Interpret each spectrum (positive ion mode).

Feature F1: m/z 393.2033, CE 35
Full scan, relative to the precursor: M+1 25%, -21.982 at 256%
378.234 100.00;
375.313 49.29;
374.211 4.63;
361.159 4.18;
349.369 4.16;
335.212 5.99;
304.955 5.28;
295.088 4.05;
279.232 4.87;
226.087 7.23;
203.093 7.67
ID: Best ion formula, uncertain: C23H30NaO4+. This ion alone may not settle the call. Some main peaks are unassigned, so the spectrum may be mixed. It comes off at 96.2 min.

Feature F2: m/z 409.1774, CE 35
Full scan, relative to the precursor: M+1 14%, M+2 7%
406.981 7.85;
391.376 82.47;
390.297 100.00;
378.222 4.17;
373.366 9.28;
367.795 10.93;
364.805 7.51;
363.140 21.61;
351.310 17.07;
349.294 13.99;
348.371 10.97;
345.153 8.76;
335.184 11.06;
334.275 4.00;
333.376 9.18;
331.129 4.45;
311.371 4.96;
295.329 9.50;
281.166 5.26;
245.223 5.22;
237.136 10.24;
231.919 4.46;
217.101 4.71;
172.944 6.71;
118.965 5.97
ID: Best ion formula, uncertain: C23H30KO4+. This ion alone may not settle the call. Some main peaks are unassigned, so the spectrum may be mixed. It comes off at 95.9 min.

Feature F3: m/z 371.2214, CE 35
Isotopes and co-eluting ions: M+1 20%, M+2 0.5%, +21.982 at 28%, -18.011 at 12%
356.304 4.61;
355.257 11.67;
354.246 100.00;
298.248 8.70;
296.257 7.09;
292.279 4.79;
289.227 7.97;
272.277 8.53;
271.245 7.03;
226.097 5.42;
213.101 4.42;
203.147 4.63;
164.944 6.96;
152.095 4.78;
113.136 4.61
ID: Composition C23H31O4+; not identified further. This scan alone may not settle the call. Some main peaks are unassigned, so the spectrum may be mixed. It comes off at 95.7 min.

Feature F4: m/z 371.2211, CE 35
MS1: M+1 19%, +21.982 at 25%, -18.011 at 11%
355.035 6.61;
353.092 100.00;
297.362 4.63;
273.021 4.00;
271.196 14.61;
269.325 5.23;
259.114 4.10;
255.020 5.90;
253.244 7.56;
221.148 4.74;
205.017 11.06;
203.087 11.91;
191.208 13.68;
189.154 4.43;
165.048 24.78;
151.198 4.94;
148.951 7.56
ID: Composition C23H31O4+; not identified further. This scan alone may not settle the call. Some main peaks are unassigned, so the spectrum may be mixed. It comes off at 96.0 min.

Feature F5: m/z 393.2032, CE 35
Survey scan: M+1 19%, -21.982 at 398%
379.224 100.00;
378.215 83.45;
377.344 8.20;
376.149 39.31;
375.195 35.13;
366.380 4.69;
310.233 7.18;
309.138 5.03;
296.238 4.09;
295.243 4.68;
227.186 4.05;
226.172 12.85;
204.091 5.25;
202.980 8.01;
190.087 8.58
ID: Composition C23H30NaO4+; not identified further. This ion alone may not settle the call. Some main peaks are unassigned, so the spectrum may be mixed. It comes off at 96.1 min.

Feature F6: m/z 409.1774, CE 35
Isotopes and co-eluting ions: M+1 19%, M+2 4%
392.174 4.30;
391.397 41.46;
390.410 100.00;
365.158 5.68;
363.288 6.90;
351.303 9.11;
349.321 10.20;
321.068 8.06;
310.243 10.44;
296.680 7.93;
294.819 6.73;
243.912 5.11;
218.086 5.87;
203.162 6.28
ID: Best ion formula, uncertain: C23H30KO4+. This ion alone may not settle the call. Some main peaks are unassigned, so the spectrum may be mixed. It comes off at 95.9 min.

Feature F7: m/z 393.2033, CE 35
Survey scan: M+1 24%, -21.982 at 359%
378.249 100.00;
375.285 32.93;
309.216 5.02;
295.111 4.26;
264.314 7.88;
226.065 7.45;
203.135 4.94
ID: Composition C23H30NaO4+; not identified further. This ion alone may not settle the call. Some main peaks are unassigned, so the spectrum may be mixed. It comes off at 95.7 min.

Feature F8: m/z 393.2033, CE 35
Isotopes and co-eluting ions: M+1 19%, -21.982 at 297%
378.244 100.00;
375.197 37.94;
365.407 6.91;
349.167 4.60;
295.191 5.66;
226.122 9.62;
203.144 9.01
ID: Composition C23H30NaO4+; not identified further. This ion alone may not settle the call. Some main peaks are unassigned, so the spectrum may be mixed. It comes off at 96.2 min.

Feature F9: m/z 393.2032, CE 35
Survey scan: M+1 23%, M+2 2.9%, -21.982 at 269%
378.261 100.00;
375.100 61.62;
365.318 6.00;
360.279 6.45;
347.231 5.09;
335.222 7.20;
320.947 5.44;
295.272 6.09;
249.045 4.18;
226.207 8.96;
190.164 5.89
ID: Composition C23H30NaO4+; not identified further. This ion alone may not settle the call. Some main peaks are unassigned, so the spectrum may be mixed. It comes off at 96.3 min.

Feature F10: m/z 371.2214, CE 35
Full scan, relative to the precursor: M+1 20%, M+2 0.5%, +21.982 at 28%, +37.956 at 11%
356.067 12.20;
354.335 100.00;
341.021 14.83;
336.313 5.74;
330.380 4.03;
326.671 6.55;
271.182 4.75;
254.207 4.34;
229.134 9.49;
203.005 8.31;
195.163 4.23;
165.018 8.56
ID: Composition C23H31O4+; not identified further. This scan alone may not settle the call. Some main peaks are unassigned, so the spectrum may be mixed. It comes off at 95.7 min.

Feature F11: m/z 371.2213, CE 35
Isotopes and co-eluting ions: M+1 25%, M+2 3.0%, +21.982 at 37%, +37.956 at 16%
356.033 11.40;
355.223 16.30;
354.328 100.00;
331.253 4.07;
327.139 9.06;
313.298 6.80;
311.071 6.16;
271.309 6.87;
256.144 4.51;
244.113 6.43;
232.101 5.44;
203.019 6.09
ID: Best ion formula, uncertain: C23H31O4+. This ion alone may not settle the call. Some main peaks are unassigned, so the spectrum may be mixed. It comes off at 96.3 min.

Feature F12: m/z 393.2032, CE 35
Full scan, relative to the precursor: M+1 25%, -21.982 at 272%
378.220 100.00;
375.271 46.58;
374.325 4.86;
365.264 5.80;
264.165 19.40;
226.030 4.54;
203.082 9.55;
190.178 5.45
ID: Composition C23H30NaO4+; not identified further. This ion alone may not settle the call. Some main peaks are unassigned, so the spectrum may be mixed. It comes off at 95.6 min.

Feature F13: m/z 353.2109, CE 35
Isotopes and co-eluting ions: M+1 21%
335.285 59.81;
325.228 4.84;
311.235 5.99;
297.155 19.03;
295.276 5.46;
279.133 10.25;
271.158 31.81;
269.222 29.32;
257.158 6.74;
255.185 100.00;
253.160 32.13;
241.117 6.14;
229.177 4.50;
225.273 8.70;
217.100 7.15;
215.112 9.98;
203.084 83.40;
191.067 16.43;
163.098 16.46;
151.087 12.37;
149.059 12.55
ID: Best ion formula, uncertain: C23H29O3+. This ion alone may not settle the call. Some main peaks are unassigned, so the spectrum may be mixed. It comes off at 95.8 min.

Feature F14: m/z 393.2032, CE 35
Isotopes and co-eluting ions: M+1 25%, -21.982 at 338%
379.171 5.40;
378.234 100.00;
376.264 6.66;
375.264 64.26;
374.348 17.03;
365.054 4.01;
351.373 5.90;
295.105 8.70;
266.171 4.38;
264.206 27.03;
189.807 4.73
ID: Best ion formula, uncertain: C23H30NaO4+. This ion alone may not settle the call. Some main peaks are unassigned, so the spectrum may be mixed. It comes off at 95.6 min.

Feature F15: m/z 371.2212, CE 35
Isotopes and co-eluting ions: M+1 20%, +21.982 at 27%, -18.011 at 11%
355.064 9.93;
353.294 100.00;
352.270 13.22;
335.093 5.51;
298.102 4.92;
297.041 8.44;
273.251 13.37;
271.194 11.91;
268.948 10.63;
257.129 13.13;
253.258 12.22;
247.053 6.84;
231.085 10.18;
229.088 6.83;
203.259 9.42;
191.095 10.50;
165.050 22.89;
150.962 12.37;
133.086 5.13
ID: Composition C23H31O4+; not identified further. This scan alone may not settle the call. Some main peaks are unassigned, so the spectrum may be mixed. It comes off at 96.1 min.

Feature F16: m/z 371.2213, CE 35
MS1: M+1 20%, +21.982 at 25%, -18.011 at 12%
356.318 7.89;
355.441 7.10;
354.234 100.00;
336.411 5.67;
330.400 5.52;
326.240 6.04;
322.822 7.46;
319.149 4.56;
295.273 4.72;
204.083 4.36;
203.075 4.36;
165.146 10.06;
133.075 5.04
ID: Composition C23H31O4+; not identified further. This scan alone may not settle the call. Some main peaks are unassigned, so the spectrum may be mixed. It comes off at 95.7 min.

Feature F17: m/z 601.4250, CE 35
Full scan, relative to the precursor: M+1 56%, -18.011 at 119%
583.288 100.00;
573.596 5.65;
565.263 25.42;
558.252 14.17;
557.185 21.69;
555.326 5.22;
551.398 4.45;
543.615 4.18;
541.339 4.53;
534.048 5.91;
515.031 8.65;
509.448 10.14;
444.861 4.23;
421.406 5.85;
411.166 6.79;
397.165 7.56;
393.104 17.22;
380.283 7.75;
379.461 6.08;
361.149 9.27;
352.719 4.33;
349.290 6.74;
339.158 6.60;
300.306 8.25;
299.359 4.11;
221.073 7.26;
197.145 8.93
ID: Best ion formula, uncertain: C40H57O4+. Some main peaks are unassigned, so the spectrum may be mixed. It comes off at 96.1 min.

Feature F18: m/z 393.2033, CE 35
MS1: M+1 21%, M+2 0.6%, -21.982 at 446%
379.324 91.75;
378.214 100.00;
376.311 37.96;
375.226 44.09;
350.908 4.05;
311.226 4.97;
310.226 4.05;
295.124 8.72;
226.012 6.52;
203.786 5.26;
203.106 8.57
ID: Composition C23H30NaO4+; not identified further. This ion alone may not settle the call. Some main peaks are unassigned, so the spectrum may be mixed. It comes off at 96.0 min.

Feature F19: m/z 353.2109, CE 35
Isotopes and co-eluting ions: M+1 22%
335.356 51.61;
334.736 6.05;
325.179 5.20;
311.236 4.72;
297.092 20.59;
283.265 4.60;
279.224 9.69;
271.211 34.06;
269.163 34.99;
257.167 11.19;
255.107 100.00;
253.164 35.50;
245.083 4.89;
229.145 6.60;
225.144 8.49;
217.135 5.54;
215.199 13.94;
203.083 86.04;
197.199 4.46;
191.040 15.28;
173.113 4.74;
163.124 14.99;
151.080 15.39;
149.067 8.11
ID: Composition C23H29O3+; not identified further. This scan alone may not settle the call. Some main peaks are unassigned, so the spectrum may be mixed. It comes off at 95.9 min.

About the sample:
Listed for the study as a whole: Petroselinum crispum, blank sample
MS platform: LTQ-FT (Thermo Fisher Scientific)
Sample: treatment: greenhouse grown, 34S labeled; tissue: shoot; organism: Petroselinum crispum
Title: LC-MS analysis of parsley
